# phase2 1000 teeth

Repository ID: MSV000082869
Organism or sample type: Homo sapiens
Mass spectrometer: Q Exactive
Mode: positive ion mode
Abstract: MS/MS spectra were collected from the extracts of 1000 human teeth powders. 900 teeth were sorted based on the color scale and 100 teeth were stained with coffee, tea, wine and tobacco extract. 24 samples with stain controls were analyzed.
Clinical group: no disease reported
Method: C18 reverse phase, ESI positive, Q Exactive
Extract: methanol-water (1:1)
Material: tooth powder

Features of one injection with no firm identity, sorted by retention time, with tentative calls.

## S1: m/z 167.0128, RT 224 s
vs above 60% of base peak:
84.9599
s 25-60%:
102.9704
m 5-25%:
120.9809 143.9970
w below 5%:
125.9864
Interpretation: Reads as inorganic or metal-containing ion. Estimated probability 0.80.

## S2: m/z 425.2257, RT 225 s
vs above 60% of base peak:
425.2259 [C19H34N2NaO7+ (precursor)]
s 25-60%:
339.1893 [C15H28N2NaO5+ (C4H6O2 lost)]
m 5-25%:
113.0597 [C6H9O2+]
w below 5%:
86.0962 [C5H12N+] 90.9766 220.9346 250.2726 337.2094 [C16H30N2NaO4+ (C3H4O3 lost)] 339.1508 381.2361 [C18H34N2NaO5+ (CO2 lost)]
Interpretation: Ion C19H34N2NaO7+, likely [M+Na]+ of C19H34N2O7; structure open. Likely class: Carboxylic acids and derivatives. Estimated probability 0.86.
Structure candidates for C19H34N2O7 [M+Na]+, most likely first: C=C(C)C(=O)OCCOC(=O)NCC(C)(C)CC(C)CCNC(=O)OCCO 0.11; C=C(C)C(=O)OCCOC(=O)NCCC(C)CC(C)(C)CNC(=O)OCCO 0.09; C=C(C)C(=O)OCCOC(=O)NCC(C)CC(C)(C)CCNC(=O)OCCO (in silico) 0.07; C=C(C)C(=O)OCCOC(=O)NCCC(C)(C)CC(C)CNC(=O)OCCO (in silico) 0.06; not listed 0.67

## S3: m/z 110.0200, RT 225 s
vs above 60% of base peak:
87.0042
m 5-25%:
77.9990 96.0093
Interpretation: Probably not a sample metabolite as such: magnesium adduct ion, MgC2H4N3O+. This scan alone may not settle the call. Estimated probability 0.90.

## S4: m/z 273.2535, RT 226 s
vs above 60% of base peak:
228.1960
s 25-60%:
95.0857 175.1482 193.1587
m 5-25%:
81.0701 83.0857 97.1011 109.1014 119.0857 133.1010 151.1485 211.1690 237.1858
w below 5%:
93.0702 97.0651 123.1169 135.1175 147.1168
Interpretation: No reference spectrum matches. Formula candidates: C15H33N2O2+, score 0.11. Losses from the precursor: C2H7N to 228.1960. By mass alone: 109.1014 C8H13+, 97.1011 C7H13+, 95.0857 C7H11+, 83.0857 C6H11+, 81.0701 C6H9+.

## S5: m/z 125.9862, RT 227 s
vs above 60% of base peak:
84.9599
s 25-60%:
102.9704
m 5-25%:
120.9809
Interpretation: Probably not a sample metabolite as such: calcium adduct ion, CaC3H4NO2+. Estimated probability 0.65.

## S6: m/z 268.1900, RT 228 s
vs above 60% of base peak:
268.1905 [C15H26NO3+ (precursor)]
m 5-25%:
111.0806 [C7H11O+ (C8H15NO2 lost)] 130.1228 [C7H16NO+ (C8H10O2 lost)] 184.1332 [C10H18NO2+ (C5H8O lost)] 240.1959 [C14H26NO2+ (CO lost)] 250.1777
w below 5%:
95.0854 105.0700 [C8H9+ (C7H17NO3 lost)] 124.1118 139.1115 140.9975 142.0501 176.0293 212.1285 [C11H18NO3+ (C4H8 lost)] 221.8531 233.1557
Interpretation: Ion formula probably C15H26NO3+. This scan alone may not settle the call. Estimated probability 0.73.

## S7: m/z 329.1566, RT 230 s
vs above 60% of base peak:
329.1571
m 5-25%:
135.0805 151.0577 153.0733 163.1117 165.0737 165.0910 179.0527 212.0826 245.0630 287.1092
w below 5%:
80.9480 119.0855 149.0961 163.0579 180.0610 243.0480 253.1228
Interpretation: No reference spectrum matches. Formula candidates: C20H25O2S+, score 0.88. Under C20H25O2S+: fragments: 287.1092 C17H19O2S+, 253.1228 C17H17O2+, 245.0630 C14H13O2S+, 243.0480 C14H11O2S+, 179.0527 C10H11OS+, 165.0910 C10H13O2+, 165.0737 C10H13S+, 163.1117 C11H15O+, 163.0579 C10H11S+, 153.0733 C9H13S+, 151.0577 C9H11S+, 149.0961 C10H13O+, 135.0805 C9H11O+, 119.0855 C9H11+. Losses from the precursor: C3H6 to 287.1092.

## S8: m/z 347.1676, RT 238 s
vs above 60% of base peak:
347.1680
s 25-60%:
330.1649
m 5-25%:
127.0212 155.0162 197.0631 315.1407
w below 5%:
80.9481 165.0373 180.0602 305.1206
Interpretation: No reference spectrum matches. Formula candidates: C20H27O3S+, score 0.40. Losses from the precursor: CH4O to 315.1407.

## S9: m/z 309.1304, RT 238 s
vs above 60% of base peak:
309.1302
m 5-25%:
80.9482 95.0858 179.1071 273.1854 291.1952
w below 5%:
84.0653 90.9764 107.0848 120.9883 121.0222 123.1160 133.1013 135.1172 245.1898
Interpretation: Ion formula probably C14H22NaO6+. This ion alone may not settle the call.

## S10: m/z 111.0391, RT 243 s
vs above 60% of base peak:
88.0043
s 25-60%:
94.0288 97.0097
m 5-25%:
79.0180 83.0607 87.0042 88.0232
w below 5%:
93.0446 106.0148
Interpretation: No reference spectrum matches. No confident formula.

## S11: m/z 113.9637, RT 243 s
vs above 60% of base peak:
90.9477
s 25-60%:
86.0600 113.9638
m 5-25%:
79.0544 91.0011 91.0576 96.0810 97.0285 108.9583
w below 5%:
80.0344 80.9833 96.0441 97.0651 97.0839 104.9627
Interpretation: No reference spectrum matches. No confident formula.

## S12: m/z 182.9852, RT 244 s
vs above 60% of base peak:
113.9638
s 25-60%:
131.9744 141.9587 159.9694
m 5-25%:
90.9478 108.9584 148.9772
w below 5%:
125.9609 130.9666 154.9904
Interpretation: Probably not a sample metabolite as such: iron adduct ion, FeC5H7N2O2+. Estimated probability 0.91.

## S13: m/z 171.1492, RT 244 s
vs above 60% of base peak:
89.0710 [C3H9N2O+ (C6H10 lost)] 171.1494 [C9H19N2O+ (precursor)]
s 25-60%:
88.9527
m 5-25%:
83.0857 [C6H11+ (C3H8N2O lost)] 90.9477 100.1123 [C6H14N+ (C3H5NO lost)] 106.9633 124.9739 126.0551 129.9586 147.9696
w below 5%:
106.9429 165.9799
Interpretation: Ion C9H19N2O+, likely [M+H]+ of C9H18N2O; structure open. Estimated probability 0.82.

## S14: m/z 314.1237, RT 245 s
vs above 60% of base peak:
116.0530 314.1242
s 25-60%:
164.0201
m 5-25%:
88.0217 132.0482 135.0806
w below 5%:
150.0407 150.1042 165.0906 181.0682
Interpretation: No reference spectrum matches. Formula candidates: C15H24NO2S2+, score 0.22. By mass alone: 135.0806 C9H11O+.

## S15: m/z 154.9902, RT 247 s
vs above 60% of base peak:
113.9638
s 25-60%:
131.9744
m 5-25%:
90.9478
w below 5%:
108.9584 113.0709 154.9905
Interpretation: Reads as inorganic or metal-containing ion. Estimated probability 0.80.

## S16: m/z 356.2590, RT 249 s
vs above 60% of base peak:
356.2589 [C23H34NO2+ (precursor)]
s 25-60%:
91.0543 [C7H7+]
m 5-25%:
209.1174 237.1123 264.1959 [C16H26NO2+ (C7H8 lost)] 311.1851
w below 5%:
111.0805 116.1070 [C6H14NO+] 255.1228 293.1748 300.1952 [C19H26NO2+ (C4H8 lost)]
Interpretation: Ion formula probably C23H34NO2+. This scan alone may not settle the call. Estimated probability 0.78.

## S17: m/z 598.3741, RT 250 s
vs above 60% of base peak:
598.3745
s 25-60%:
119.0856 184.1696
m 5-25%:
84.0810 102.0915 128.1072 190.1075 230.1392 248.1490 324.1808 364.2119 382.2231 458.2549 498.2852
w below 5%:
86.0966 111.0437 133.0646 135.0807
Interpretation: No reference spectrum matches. Formula candidates: C35H52NO7+, score 0.73. Under C35H52NO7+: peaks explained: 498.2852 C29H40NO6+, 458.2549 C26H36NO6+, 382.2231 C20H32NO6+, 364.2119 C20H30NO5+, 324.1808 C17H26NO5+, 248.1490 C11H22NO5+, 230.1392 C11H20NO4+, 190.1075 C8H16NO4+, 184.1696 C11H22NO+, 135.0807 C9H11O+, 133.0646 C9H9O+, 119.0856 C9H11+, 111.0437 C6H7O2+.

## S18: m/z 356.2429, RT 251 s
vs above 60% of base peak:
91.0543 [C7H7+] 209.1174 [C12H17O3+ (C7H17NO2 lost)] 237.1124
s 25-60%:
255.1228 [C13H19O5+ (C6H15N lost)] 264.1959 [C16H26NO2+ (C3H8O3 lost)] 311.1852 [C17H27O5+ (C2H7N lost)]
m 5-25%:
293.1746 [C17H25O4+ (C2H9NO lost)] 300.1946
w below 5%:
116.1071 153.0549 181.0495
Interpretation: Ion formula probably C19H34NO5+. Estimated probability 0.87.

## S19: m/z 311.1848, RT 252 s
vs above 60% of base peak:
209.1174 [C12H17O3+ (C5H10O2 lost)] 237.1123 [C13H17O4+ (C4H10O lost)]
m 5-25%:
153.0547 [C8H9O3+ (C9H18O2 lost)] 255.1227 [C13H19O5+ (C4H8 lost)] 293.1749 [C17H25O4+ (H2O lost)] 311.1828 [C17H27O5+ (precursor)]
w below 5%:
111.0442 181.0496 [C9H9O4+ (C8H18O lost)] 191.1064 [C12H15O2+ (C5H12O3 lost)]
Interpretation: Ion formula probably C17H27O5+. Estimated probability 0.83.

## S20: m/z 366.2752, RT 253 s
vs above 60% of base peak:
237.1237 [C12H17N2O3+ (C8H19N lost)]
s 25-60%:
89.0711 [C3H9N2O+] 181.0973 [C9H13N2O2+ (C11H23NO lost)] 219.1748 [C15H23O+ (*Cc1cc(C(C)(C)C)c(O)c(C(C)(C)C)c1)]
m 5-25%:
107.0492 [C7H7O+ hydroxybenzyl] 149.0598 [C9H9O2+] 163.1122 [C11H15O+] 237.1590 [C13H21N2O2+ (C7H15NO lost)] 287.0210 293.1867 [C16H25N2O3+ (*c1cc(CCC(=O)NNC(=O)CC)cc(C(C)(C)C)c1O)]
w below 5%:
259.0242
Interpretation: Likely CCC(=O)NNC(=O)CCc1cc(C(C)(C)C)c(O)c(C(C)(C)C)c1 (C20H32N2O3, [M+NH4]+). Estimated probability 0.75.
Structure candidates for C20H32N2O3 [M+NH4]+, most likely first: CCC(=O)NNC(=O)CCc1cc(C(C)(C)C)c(O)c(C(C)(C)C)c1 0.75; not listed 0.25

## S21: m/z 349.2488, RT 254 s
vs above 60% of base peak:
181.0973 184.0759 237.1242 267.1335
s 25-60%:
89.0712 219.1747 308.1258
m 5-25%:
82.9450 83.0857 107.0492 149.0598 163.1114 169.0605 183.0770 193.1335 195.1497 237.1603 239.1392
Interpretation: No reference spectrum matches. No confident formula. By mass alone: 169.0605 C7H9N2O3+, 107.0492 C7H7O+, 89.0712 C3H9N2O+, 83.0857 C6H11+.

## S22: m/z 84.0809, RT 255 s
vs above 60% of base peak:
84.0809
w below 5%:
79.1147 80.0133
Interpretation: Ion formula probably C5H10N+. This scan alone may not settle the call.

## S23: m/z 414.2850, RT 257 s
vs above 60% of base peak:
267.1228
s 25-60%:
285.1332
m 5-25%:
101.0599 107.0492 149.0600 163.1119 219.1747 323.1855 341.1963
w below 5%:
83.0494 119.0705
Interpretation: The ion is C22H40NO6+. Much of the strong signal is not assigned to this ion.

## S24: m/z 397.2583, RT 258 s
vs above 60% of base peak:
119.0856 [C9H11+]
s 25-60%:
267.1227 [C14H19O5+ (C8H18O lost)]
m 5-25%:
133.0648 [C9H9O+] 219.1382 [C14H19O2+ (C8H18O4 lost)] 323.1850 [C18H27O5+ (C4H10O lost)] 369.0231 379.3124
w below 5%:
80.9481 101.0597 154.0776 163.1121 [C11H15O+] 285.1326
Interpretation: Tentatively CC(C)(C)c1cc(CCC(=O)OCC(CO)(CO)CO)cc(C(C)(C)C)c1O (C22H36O6, [M+H]+). Estimated probability 0.63.
Structure candidates for C22H36O6 [M+H]+, most likely first: CC(C)(C)c1cc(CCC(=O)OCC(CO)(CO)CO)cc(C(C)(C)C)c1O 0.63; CC(C)(C)c1cc(CCC(=O)C(O)C(CO)(CO)CO)cc(C(C)(C)C)c1O 0.03; not listed 0.34

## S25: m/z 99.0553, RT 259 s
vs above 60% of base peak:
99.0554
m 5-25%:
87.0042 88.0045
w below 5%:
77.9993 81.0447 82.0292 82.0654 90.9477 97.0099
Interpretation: Ion C4H7N2O+, likely [M+H]+ of C4H6N2O; structure open.
